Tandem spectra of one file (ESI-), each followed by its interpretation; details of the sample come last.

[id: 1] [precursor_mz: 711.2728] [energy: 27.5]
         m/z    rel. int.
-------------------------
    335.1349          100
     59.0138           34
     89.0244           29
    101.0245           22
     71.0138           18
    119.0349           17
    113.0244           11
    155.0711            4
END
Ranked ion formulas (unconfirmed): C30H47O19- (100% of fragment height). Under C30H47O19-: main product ions: 335.1349 C14H23O9-, 119.0349 C4H7O4-, 113.0244 C5H5O3-, 101.0245 C4H5O3-, 89.0244 C3H5O3-, 71.0138 C3H3O2-, 59.0138 C2H3O2-.

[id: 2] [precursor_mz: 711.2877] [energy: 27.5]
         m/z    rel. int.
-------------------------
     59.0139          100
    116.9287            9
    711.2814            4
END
Tentative composition C34H47O16-. Estimated probability 0.73.
Peak formulas, by exact mass: m/z 711.2814 C34H47O16- (precursor); m/z 59.0139 C2H3O2-

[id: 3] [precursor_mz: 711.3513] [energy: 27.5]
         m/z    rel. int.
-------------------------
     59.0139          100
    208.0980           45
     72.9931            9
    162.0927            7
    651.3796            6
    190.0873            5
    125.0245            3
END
Ranked ion formulas (unconfirmed): C39H55N2O6S2- (82% of fragment height); C38H51N2O11- (82% of fragment height). Fragments with one fitting formula: 72.9931 C2HO3-, 59.0139 C2H3O2-.

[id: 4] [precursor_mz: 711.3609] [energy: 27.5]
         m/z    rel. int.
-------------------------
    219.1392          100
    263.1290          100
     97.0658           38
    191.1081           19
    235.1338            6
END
Ranked ion formulas (unconfirmed): C36H55O14- (100% of fragment height); C37H51N4O10- (100% of fragment height). Under C36H55O14-: peaks explained: 263.1290 C15H19O4-, 235.1338 C14H19O3-, 219.1392 C14H19O2-, 191.1081 C12H15O2-, 97.0658 C6H9O-.

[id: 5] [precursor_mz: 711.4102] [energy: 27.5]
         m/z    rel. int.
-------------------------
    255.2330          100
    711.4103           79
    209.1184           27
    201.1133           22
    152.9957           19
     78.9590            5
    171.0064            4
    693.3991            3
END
Ranked ion formulas (unconfirmed): C34H64O13P- (96% of fragment height); C35H60N4O9P- (100% of fragment height). Top candidate: [M-H]- of C34H65O13P. Under C34H64O13P-: main product ions: 255.2330 C16H31O2-, 209.1184 C12H17O3-, 201.1133 C10H17O4-, 152.9957 C3H6O5P-, 78.9590 O3P-.

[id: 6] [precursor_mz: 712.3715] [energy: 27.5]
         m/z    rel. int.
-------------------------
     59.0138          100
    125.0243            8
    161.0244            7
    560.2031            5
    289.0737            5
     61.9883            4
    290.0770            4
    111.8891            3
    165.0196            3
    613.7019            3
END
Ranked ion formulas (unconfirmed): C40H58NO6S2- (68% of fragment height). Top candidate: [M-H]- of C40H59NO6S2. Under C40H58NO6S2-: fragments: 289.0737 C16H17OS2-, 161.0244 C9H5O3-, 125.0243 C6H5O3-, 59.0138 C2H3O2-.

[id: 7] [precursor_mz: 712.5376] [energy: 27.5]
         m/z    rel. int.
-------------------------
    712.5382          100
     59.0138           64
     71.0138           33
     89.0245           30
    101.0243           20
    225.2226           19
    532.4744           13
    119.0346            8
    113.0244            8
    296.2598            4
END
Likely the lipid HexCer 34:2;O3 (C40H75NO9, [M-H]-). Estimated probability 0.90.
Peak formulas, by exact mass: m/z 712.5382 C40H74NO9- (precursor); m/z 532.4744 C34H62NO3-; m/z 296.2598 C18H34NO2-; m/z 225.2226 C15H29O-; m/z 119.0346 C4H7O4-; m/z 113.0244 C5H5O3-; m/z 101.0243 C4H5O3-; m/z 89.0245 C3H5O3-; m/z 71.0138 C3H3O2-; m/z 59.0138 C2H3O2-

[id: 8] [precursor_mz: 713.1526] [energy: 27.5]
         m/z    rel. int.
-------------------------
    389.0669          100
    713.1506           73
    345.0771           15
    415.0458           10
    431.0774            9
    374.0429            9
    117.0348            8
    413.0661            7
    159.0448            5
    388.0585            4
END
Ranked ion formulas (unconfirmed): C37H29O15- (96% of fragment height).

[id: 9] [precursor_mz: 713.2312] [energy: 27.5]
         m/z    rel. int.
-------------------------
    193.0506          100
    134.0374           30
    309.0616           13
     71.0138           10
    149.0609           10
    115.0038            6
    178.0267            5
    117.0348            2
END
Tentative composition C32H41O18-. Estimated probability 0.78.
Chance of each structure for C32H42O18 [M-H]-: 13% COc1cc(C=CC(=O)OC2CC3C(C(=O)O)=COC(OC4OC(CO)C(O)C(O)C4O)C3C2C)ccc1OC1OC(CO)C(O)C(O)C1O; 87% not listed
Peak formulas, by exact mass: m/z 309.0616 C14H13O8-; m/z 193.0506 C10H9O4-; m/z 149.0609 C9H9O2-; m/z 134.0374 C8H6O2-•; m/z 115.0038 C4H3O4-; m/z 71.0138 C3H3O2-

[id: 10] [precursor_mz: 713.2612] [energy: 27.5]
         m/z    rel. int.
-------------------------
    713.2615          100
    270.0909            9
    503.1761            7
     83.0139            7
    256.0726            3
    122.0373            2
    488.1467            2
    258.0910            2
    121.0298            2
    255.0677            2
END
C40H41O12-; most likely C40H42O12 as [M-H]-. No structure assigned. Likely class: Furanoid lignans. Estimated probability 0.82.
Chance of each structure for C40H42O12 [M-H]-: 20% Lappaol F, COc1cc(C2Oc3c(OC)cc(CC4COC(=O)C4Cc4cc(OC)c5c(c4)C(CO)C(c4ccc(O)c(OC)c4)O5)cc3C2CO)ccc1O; 80% not listed
Peak formulas, by exact mass: m/z 713.2615 C40H41O12- (precursor); m/z 488.1467 C28H24O8-•; m/z 270.0909 C16H14O4-•; m/z 122.0373 C7H6O2-•; m/z 121.0298 C7H5O2-; m/z 83.0139 C4H3O2-

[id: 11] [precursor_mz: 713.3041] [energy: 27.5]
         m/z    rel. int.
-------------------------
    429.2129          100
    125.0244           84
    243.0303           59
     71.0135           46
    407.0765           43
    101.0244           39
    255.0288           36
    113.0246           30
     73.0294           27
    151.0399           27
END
Ranked ion formulas (unconfirmed): C35H45N4O12- (94% of fragment height). Fragments with one fitting formula: 151.0399 C8H7O3-, 125.0244 C6H5O3-, 113.0246 C5H5O3-, 101.0244 C4H5O3-, 73.0294 C3H5O2-, 71.0135 C3H3O2-.

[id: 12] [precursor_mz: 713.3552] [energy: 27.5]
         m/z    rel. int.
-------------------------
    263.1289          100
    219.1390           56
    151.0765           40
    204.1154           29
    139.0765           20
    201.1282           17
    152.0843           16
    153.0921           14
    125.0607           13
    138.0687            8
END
Ranked ion formulas (unconfirmed): C39H53O12- (97% of fragment height). Top candidate: [M-H]- of C39H54O12. Under C39H53O12-: main product ions: 263.1289 C15H19O4-, 219.1390 C14H19O2-, 201.1282 C14H17O-, 153.0921 C9H13O2-, 151.0765 C9H11O2-, 139.0765 C8H11O2-, 125.0607 C7H9O2-.

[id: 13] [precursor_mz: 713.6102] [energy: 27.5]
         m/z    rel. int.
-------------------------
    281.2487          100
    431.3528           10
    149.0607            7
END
Tentative composition C46H81O5-. Estimated probability 0.52.
Peak formulas, by exact mass: m/z 431.3528 C28H47O3-; m/z 281.2487 C18H33O2-; m/z 149.0607 C9H9O2-

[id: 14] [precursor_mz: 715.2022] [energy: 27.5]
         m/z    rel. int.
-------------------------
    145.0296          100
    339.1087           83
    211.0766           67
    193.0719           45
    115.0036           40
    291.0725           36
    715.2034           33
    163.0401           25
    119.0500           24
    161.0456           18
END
Ranked ion formulas (unconfirmed): C38H35O14- (96% of fragment height). Fragments with one fitting formula: 161.0456 C6H9O5-, 119.0500 C8H7O-, 115.0036 C4H3O4-.

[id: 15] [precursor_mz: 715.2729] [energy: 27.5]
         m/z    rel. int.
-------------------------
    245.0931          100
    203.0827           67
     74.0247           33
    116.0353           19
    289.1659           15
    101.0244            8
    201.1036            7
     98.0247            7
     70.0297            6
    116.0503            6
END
Ranked ion formulas (unconfirmed): C35H43N2O14- (100% of fragment height). Fragments with one fitting formula: 116.0503 C8H6N-, 116.0353 C4H6NO3-, 101.0244 C4H5O3-, 98.0247 C4H4NO2-, 74.0247 C2H4NO2-, 70.0297 C3H4NO-.

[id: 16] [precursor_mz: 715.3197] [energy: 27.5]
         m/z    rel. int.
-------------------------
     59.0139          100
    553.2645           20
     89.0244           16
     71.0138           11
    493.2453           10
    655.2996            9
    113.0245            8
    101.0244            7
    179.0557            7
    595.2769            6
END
Ranked ion formulas (unconfirmed): C35H47N4O12- (88% of fragment height). Fragments with one fitting formula: 113.0245 C5H5O3-, 101.0244 C4H5O3-, 89.0244 C3H5O3-, 71.0138 C3H3O2-, 59.0139 C2H3O2-.

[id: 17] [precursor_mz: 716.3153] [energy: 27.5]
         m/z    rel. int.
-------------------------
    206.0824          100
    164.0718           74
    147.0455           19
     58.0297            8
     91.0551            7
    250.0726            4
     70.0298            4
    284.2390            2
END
Ranked ion formulas (unconfirmed): C33H50NO16- (84% of fragment height). Under C33H50NO16-: main product ions: 206.0824 C11H12NO3-, 164.0718 C9H10NO2-, 147.0455 C9H7O2-, 91.0551 C7H7-, 58.0297 C2H4NO-.

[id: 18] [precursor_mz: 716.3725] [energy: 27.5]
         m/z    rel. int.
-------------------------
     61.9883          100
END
Not annotated.

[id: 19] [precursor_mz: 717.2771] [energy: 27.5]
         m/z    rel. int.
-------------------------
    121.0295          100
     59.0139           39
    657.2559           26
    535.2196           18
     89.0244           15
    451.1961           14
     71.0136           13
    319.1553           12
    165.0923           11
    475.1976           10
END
Tentative composition C36H45O15-. Estimated probability 0.90.
Peak formulas, by exact mass: m/z 657.2559 C34H41O13- loss of C2H4O2; m/z 535.2196 C27H35O11-; m/z 475.1976 C25H31O9-; m/z 319.1553 C18H23O5-; m/z 165.0923 C10H13O2-; m/z 121.0295 C7H5O2-; m/z 89.0244 C3H5O3-; m/z 71.0136 C3H3O2-; m/z 59.0139 C2H3O2-

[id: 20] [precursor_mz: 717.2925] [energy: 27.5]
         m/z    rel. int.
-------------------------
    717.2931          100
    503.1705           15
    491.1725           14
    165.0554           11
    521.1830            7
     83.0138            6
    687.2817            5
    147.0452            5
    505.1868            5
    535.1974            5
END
Tentative composition C40H45O12-. Estimated probability 0.58.
Peak formulas, by exact mass: m/z 717.2931 C40H45O12- (precursor); m/z 687.2817 C39H43O11- loss of CH2O; m/z 535.1974 C30H31O9-; m/z 521.1830 C29H29O9-; m/z 505.1868 C29H29O8-; m/z 503.1705 C29H27O8-; m/z 491.1725 C28H27O8-; m/z 165.0554 C9H9O3-; m/z 147.0452 C9H7O2-; m/z 83.0138 C4H3O2-

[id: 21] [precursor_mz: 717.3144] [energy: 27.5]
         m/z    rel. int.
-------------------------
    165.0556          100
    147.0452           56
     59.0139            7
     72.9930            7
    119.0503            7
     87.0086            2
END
Ranked ion formulas (unconfirmed): C37H49O14- (100% of fragment height); C38H45N4O10- (100% of fragment height). Fragments with one fitting formula: 72.9930 C2HO3-, 59.0139 C2H3O2-.

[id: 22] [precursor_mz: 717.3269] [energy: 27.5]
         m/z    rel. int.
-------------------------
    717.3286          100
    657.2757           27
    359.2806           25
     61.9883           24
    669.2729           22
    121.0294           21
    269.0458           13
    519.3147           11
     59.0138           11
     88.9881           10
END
Fragments with one fitting formula: 59.0138 C2H3O2-.

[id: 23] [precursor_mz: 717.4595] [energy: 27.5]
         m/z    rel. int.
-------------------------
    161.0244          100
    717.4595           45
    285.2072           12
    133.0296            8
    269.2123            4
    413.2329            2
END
Ranked ion formulas (unconfirmed): C41H65O10- (95% of fragment height); C42H61N4O6- (100% of fragment height). Top candidate: [M-H]- of C41H66O10. Under C41H65O10-: main product ions: 285.2072 C16H29O4-, 269.2123 C16H29O3-, 161.0244 C9H5O3-, 133.0296 C8H5O2-.

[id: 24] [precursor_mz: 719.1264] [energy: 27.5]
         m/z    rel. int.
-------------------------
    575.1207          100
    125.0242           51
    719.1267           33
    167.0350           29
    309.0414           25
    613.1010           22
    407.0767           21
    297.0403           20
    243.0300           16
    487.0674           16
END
Tentative composition C35H27O17-. Estimated probability 0.82.
Peak formulas, by exact mass: m/z 719.1267 C35H27O17- (precursor); m/z 613.1010 C32H21O13-; m/z 575.1207 C30H23O12-; m/z 487.0674 C26H15O10-; m/z 407.0767 C22H15O8-; m/z 309.0414 C17H9O6-; m/z 297.0403 C16H9O6-; m/z 243.0300 C13H7O5-; m/z 167.0350 C8H7O4-; m/z 125.0242 C6H5O3-

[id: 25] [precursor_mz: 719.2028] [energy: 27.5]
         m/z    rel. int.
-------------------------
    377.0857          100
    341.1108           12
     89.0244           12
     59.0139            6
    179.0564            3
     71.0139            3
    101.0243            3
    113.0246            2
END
Ranked ion formulas (unconfirmed): C23H44O23P- (96% of fragment height). Fragments with one fitting formula: 89.0244 C3H5O3-, 59.0139 C2H3O2-.

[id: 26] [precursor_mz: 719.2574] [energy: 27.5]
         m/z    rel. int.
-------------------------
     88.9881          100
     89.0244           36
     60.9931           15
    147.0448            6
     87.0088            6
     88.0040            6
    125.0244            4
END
Ranked ion formulas (unconfirmed): C23H47N2O23- (86% of fragment height); C36H39N4O12- (89% of fragment height). Fragments with one fitting formula: 89.0244 C3H5O3-, 87.0088 C3H3O3-.

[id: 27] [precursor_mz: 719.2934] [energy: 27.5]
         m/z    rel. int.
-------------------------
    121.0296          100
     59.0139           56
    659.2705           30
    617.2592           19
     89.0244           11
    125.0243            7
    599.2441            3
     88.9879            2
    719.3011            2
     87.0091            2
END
Tentative composition C36H47O15-. Estimated probability 0.64.
Peak formulas, by exact mass: m/z 719.3011 C36H47O15- (precursor); m/z 659.2705 C34H43O13- loss of C2H4O2; m/z 617.2592 C32H41O12-; m/z 125.0243 C6H5O3-; m/z 121.0296 C7H5O2-; m/z 89.0244 C3H5O3-; m/z 59.0139 C2H3O2-

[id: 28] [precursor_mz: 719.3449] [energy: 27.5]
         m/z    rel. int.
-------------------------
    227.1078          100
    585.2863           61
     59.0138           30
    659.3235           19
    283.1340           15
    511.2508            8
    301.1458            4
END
Tentatively CC(C)(c1ccc(OCC(O)CO)cc1)c1ccc(OCC(O)COc2ccc(C(C)(C)c3ccc(OCC(O)CO)cc3)cc2)cc1 (C39H48O9, [M+CH3COO]-). Estimated probability 0.54.
Chance of each structure for C39H48O9 [M+CH3COO]-: 54% CC(C)(c1ccc(OCC(O)CO)cc1)c1ccc(OCC(O)COc2ccc(C(C)(C)c3ccc(OCC(O)CO)cc3)cc2)cc1; 46% not listed
Peak formulas, by exact mass: m/z 659.3235 C39H47O9- loss of C2H4O2; m/z 585.2863 C36H41O7-; m/z 511.2508 C33H35O5-; m/z 283.1340 C18H19O3-; m/z 227.1078 C15H15O2-; m/z 59.0138 C2H3O2-

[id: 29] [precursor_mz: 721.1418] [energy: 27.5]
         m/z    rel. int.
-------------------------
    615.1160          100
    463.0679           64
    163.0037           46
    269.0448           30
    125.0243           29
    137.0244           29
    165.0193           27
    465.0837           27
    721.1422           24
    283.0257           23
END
Fragments with one fitting formula: 125.0243 C6H5O3-.

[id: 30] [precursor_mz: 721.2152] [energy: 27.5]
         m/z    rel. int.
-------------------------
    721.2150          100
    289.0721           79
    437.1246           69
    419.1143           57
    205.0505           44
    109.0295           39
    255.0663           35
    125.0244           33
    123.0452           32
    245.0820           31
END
Ranked ion formulas (unconfirmed): C37H37O15- (100% of fragment height). Fragments with one fitting formula: 125.0244 C6H5O3-, 123.0452 C7H7O2-, 109.0295 C6H5O2-.

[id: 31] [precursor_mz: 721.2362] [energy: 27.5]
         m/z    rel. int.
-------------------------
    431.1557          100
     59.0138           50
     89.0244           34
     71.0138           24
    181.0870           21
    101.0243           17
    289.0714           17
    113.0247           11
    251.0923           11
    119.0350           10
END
Tentative composition C34H41O17-. Estimated probability 0.58.
Peak formulas, by exact mass: m/z 431.1557 C19H27O11-; m/z 289.0714 C15H13O6-; m/z 251.0923 C13H15O5-; m/z 181.0870 C10H13O3-; m/z 119.0350 C4H7O4-; m/z 113.0247 C5H5O3-; m/z 101.0243 C4H5O3-; m/z 89.0244 C3H5O3-; m/z 71.0138 C3H3O2-; m/z 59.0138 C2H3O2-

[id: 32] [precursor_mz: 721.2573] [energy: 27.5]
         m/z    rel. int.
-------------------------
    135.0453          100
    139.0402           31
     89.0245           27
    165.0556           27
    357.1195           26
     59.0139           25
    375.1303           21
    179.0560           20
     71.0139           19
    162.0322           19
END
Ranked ion formulas (unconfirmed): C31H45O19- (100% of fragment height). Under C31H45O19-: peaks explained: 375.1303 C16H23O10-, 357.1195 C16H21O9-, 179.0560 C6H11O6-, 165.0556 C9H9O3-, 139.0402 C7H7O3-, 135.0453 C8H7O2-, 89.0245 C3H5O3-, 71.0139 C3H3O2-, 59.0139 C2H3O2-.

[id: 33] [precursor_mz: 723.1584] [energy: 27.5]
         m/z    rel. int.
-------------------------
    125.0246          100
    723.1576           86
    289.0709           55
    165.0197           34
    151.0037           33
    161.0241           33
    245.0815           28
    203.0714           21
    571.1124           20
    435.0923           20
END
Fragments with one fitting formula: 125.0246 C6H5O3-.

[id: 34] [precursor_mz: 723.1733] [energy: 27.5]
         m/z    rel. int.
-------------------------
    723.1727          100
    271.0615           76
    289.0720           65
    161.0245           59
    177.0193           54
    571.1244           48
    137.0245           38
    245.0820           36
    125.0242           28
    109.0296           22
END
Ranked ion formulas (unconfirmed): C39H31O14- (94% of fragment height). Fragments with one fitting formula: 125.0242 C6H5O3-, 109.0296 C6H5O2-.

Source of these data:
Species named by the depositors: Taxus wallichiana var. chinensis
Acquired on: Q Exactive
Title: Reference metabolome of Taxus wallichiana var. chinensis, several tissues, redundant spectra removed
